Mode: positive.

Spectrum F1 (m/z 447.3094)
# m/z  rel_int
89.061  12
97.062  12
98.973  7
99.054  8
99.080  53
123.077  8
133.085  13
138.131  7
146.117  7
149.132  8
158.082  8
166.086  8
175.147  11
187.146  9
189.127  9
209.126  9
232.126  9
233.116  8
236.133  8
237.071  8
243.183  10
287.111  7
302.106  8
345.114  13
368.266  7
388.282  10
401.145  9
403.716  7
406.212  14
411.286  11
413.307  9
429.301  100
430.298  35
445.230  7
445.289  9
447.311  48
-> The ion is C27H43O5+. Elutes at 181 s.

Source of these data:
Source: Homo sapiens
MS platform: maXis
Preparation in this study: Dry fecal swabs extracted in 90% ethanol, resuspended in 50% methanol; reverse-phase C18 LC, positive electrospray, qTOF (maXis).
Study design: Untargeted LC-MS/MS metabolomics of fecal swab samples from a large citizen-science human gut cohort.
Material: feces
Clinical group: healthy
Extract: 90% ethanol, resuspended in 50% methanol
Study: AmericanGut3K dataset
